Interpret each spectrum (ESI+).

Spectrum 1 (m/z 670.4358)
tall:
266.2080 [C11H28N3O4+], 622.0393
medium:
159.1100, 231.1708 [C11H23N2O3+], 238.2216, 256.1321 [C16H18NO2+], 284.2187, 325.2484 [C18H33N2O3+], 326.2645, 335.2253 [C14H31N4O5+], 353.2476 [C24H33O2+], 422.2605, 440.2827, 540.0087, 623.0388
short:
132.0995, 157.0596 [C6H9N2O3+], 232.1823
Tentative composition C33H60N5O9+. (p = 0.58). Eluted at 6.5 min.
Possible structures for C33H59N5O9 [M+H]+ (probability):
  Stephensiolide I, CCCCCCCCCCCC(=O)NC1C(=O)NC(CO)C(=O)NC(CO)C(=O)NC(C(C)C)C(=O)NC(C(C)CC)C(=O)OC1C: 38%
  not listed: 62%

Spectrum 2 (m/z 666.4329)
tall:
184.0758 [C12H10NO+], 622.0346
short:
124.9950, 184.0423, 186.0789, 496.2641 [C22H43NO9P+], 540.0158, 623.0408
Tentative composition C33H65NO10P+. (p = 0.73). Eluted at 6.6 min.

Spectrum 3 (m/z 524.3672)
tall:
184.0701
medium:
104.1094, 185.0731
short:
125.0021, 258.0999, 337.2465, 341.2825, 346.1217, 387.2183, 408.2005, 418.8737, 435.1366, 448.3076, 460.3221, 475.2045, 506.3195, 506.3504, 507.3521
Tentative composition C26H55NO7P+. Eluted at 6.6 min.

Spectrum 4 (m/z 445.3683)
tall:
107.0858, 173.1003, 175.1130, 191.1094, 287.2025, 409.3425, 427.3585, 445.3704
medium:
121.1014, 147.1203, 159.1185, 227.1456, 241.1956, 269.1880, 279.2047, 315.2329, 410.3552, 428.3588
Tentative composition C29H49O3+. This scan alone may not settle the call. Eluted at 6.6 min.

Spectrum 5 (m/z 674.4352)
tall:
184.0719 [C5H15NO4P+]
short:
109.1057, 152.1222, 184.1105, 185.0689, 321.1998, 375.2582, 379.2085 [C21H31O6+], 383.0002, 459.0362, 473.2209, 503.3419, 541.1530, 569.3730, 596.2875, 639.3571, 642.4503, 674.4406 [C35H65NO9P+ precursor]
A weak lead: PS 29:1, C35H66NO10P, [M+H-H2O]+. This scan alone may not settle the call. (p = 0.69). Eluted at 6.7 min.

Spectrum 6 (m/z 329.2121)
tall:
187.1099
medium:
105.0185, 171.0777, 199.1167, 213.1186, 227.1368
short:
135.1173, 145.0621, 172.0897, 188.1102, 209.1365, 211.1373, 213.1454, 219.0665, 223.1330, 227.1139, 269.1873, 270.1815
C21H29O3+; most likely C21H28O3 as [M+H]+. No structure assigned. Some main peaks are unassigned, so the spectrum may be mixed. Eluted at 6.7 min.

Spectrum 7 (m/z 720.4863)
tall:
184.0764 [C12H10NO+]
medium:
689.4717
short:
104.1066 [C5H14NO+], 123.1059, 142.9293, 183.9781, 184.9665, 201.1489 [C11H21O3+], 217.2119, 243.0303, 245.1919, 311.2655, 313.2693, 397.1576, 543.2919, 565.7887, 577.5560, 688.4578 [C36H67NO9P+]
A weak lead: PS 31:1, C37H70NO10P, [M+H]+. This scan alone may not settle the call. (p = 0.68). Eluted at 7.0 min.

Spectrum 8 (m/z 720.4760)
tall:
184.0732 [C5H15NO4P+]
short:
158.9753, 184.1153, 185.0778, 186.0909 [C12H12NO+], 266.9706, 310.3065, 313.2726 [C19H37O3+], 345.1634, 345.2747, 362.1441, 369.2003 [C16H34O7P+], 377.2426 [C19H38O5P+], 575.5104, 660.3766, 688.4135, 688.4817, 689.4587
A weak lead: PS 31:1, C37H70NO10P, [M+H]+. This scan alone may not settle the call. (p = 0.68). Eluted at 7.0 min.

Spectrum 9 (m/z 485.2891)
tall:
133.1003 [C10H13+]
medium:
149.0975
short:
97.0641 [C6H9O+], 99.0434 [C5H7O2+], 105.0704 [C8H9+], 134.0799, 134.1026, 136.0469, 148.0951, 157.1007 [C12H13+], 171.1038, 188.0586, 188.1196, 208.1349, 209.1173 [C12H17O3+], 244.2064, 319.1961, 483.3055
[M+H]+ of C29H40O6, probably CCCc1ccc(C2OC(C(O)CO)C3OC(c4ccc(CCC)cc4)OC(CCC)C3O2)cc1. (p = 0.79). Eluted at 7.1 min.
Possible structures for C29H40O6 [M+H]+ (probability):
  CCCc1ccc(C2OC(C(O)CO)C3OC(c4ccc(CCC)cc4)OC(CCC)C3O2)cc1: 79%
  not listed: 21%

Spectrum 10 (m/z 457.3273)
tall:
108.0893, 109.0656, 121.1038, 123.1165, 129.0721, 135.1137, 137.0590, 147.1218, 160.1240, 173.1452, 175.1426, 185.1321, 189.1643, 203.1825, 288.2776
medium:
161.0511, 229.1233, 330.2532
Tentative composition C29H45O4+. This scan alone may not settle the call. Some main peaks are unassigned, so the spectrum may be mixed. Eluted at 7.1 min.

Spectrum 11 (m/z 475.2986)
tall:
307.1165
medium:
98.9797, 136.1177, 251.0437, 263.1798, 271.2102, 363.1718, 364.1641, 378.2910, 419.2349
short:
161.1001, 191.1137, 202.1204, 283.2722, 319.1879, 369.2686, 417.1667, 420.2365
Tentative composition C28H44O4P+. This scan alone may not settle the call. Some main peaks are unassigned, so the spectrum may be mixed. Eluted at 7.2 min.

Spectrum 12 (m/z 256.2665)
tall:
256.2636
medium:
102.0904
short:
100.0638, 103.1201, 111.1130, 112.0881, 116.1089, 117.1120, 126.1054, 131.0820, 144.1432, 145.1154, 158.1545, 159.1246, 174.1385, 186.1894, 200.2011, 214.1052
No annotation. Eluted at 7.2 min.

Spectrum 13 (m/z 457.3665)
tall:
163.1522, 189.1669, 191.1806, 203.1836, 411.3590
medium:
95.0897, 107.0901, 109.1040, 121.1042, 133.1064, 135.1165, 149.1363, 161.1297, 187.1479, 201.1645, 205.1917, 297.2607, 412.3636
Composition C30H49O3+; not identified further. This scan alone may not settle the call. Some main peaks are unassigned, so the spectrum may be mixed. Eluted at 7.2 min.

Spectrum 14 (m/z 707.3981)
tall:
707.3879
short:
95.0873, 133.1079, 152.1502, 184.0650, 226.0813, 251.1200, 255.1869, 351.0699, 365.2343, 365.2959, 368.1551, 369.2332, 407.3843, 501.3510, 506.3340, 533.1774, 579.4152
Tentative composition C36H60NaO12+. This ion alone may not settle the call. Eluted at 7.3 min.

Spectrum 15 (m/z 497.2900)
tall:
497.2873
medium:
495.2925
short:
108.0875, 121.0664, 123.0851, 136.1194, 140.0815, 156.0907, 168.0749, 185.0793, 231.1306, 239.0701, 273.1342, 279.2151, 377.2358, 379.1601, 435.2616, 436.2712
Tentative composition C28H42NaO6+. This ion alone may not settle the call. Eluted at 7.3 min.

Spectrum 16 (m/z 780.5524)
tall:
184.0732 [C5H15NO4P+]
short:
124.9962, 146.9825 [C4H4O4P+], 184.1286, 185.0753, 613.4005, 648.3633, 721.4644, 780.5513 [C44H79NO8P+ precursor]
C44H79NO8P+; most likely C44H78NO8P as [M+H]+. No structure assigned. Likely class: Glycerophospholipids. (p = 0.97). Eluted at 7.4 min.

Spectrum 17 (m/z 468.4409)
tall:
368.3511 [C23H46NO2+]
medium:
109.1041, 123.0439 [C7H7O2+], 146.1049, 232.1801, 311.2965, 312.3039, 369.3575, 370.3671 [C23H48NO2+]
short:
95.0857 [C7H11+], 102.0829, 143.1103, 159.1176 [C12H15+], 184.1794, 223.1490, 314.3196, 389.2056, 413.3881
Tentative composition C29H58NO3+. (p = 0.63). Eluted at 7.4 min.

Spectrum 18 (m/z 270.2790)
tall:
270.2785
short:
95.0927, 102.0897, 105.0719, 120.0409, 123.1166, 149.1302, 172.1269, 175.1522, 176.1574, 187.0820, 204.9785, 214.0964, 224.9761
Tentative composition C17H36NO+. This scan alone may not settle the call. Eluted at 7.4 min.

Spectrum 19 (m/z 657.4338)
tall:
267.1224 [C14H19O5+], 323.1889
medium:
163.1121 [C11H15O+], 324.1946, 415.1749 [C23H27O7+], 471.2394 [C27H35O7+], 527.3028 [C31H43O7+]
short:
149.0609, 219.1755 [C15H23O+], 259.1685 [C17H23O2+], 268.1263, 416.1847, 433.1899, 472.2470, 655.3953
Composition C39H61O8+; not identified further. (p = 0.92). Eluted at 7.5 min.

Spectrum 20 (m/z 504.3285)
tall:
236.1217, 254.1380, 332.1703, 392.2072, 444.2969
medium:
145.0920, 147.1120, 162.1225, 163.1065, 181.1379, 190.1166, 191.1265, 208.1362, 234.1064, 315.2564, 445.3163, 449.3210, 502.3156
Small ions: 163.1065 C6H15N2O3+, 162.1225 C6H16N3O2+. Eluted at 7.7 min.

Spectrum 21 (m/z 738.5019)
tall:
164.0082 [C2H8NNaO4P+], 575.4916, 597.4793
medium:
95.0876, 107.0855 [C8H11+], 120.9558, 159.1197, 182.0157, 184.0730, 263.2372 [C18H31O+], 576.5058, 594.5173, 595.5552, 599.4742, 599.5140, 600.5062, 695.4360, 738.5016 [C39H74NNaO8P+ precursor]
Tentative composition C39H74NNaO8P+. (p = 0.58). Eluted at 7.8 min.

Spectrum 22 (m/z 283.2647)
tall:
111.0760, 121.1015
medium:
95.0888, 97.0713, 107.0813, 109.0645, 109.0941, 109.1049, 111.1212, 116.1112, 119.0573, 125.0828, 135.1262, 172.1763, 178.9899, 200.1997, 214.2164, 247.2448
Composition C18H35O2+; not identified further. This scan alone may not settle the call. Some main peaks are unassigned, so the spectrum may be mixed. Eluted at 7.8 min.

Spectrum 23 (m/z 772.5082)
tall:
597.4901 [C39H65O4+]
medium:
105.0707 [C8H9+], 180.1323, 184.0761 [C12H10NO+], 220.1730, 259.2126, 261.2344, 317.2388, 318.1453 [C14H25NO5P+], 318.2538, 335.2505, 337.2697, 531.4215 [C30H59O7+], 598.4929, 611.4808 [C36H68O5P+], 612.4835 [C35H66NO7+], 613.4845 [C39H65O5+], 755.5316
A weak lead: PS 35:3, C41H74NO10P, [M+H]+. (p = 0.58). Eluted at 7.9 min.

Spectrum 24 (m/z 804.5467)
tall:
146.9836 [C4H4O4P+], 184.0735, 621.4973, 745.4739 [C41H71NaO8P+], 804.5573 [C44H80NNaO8P+ precursor]
medium:
185.0830, 465.2415, 599.4898, 599.5366, 622.4940, 746.5101, 747.4672, 802.5474
short:
161.1268, 186.0820, 337.1481, 502.3328, 576.5148
A weak lead: PC O-36:5;O, C44H80NO8P, [M+Na]+. (p = 0.58). Eluted at 8.0 min.

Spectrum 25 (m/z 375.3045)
tall:
209.1355, 235.1500, 249.1634 [C19H21+], 250.1724, 375.3024 [C28H39+ precursor]
medium:
157.1028, 195.1174 [C15H15+], 208.1248, 223.1489 [C17H19+], 236.1563, 251.1789 [C19H23+]
short:
183.1149 [C14H15+], 197.1320 [C15H17+], 210.1405, 211.1499, 212.1451, 221.1377, 234.1430
Tentative composition C28H39+. This ion alone may not settle the call. (p = 0.52). Eluted at 8.0 min.

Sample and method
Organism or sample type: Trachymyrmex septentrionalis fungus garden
Instrument: maXis
Sample: method: C18 UHPLC, maXis Q-TOF ESI; material: fungus garden; extract: DCM:MeOH 2:1
Dataset: 20180213 NSF FGA metadata MassIVE
MassIVE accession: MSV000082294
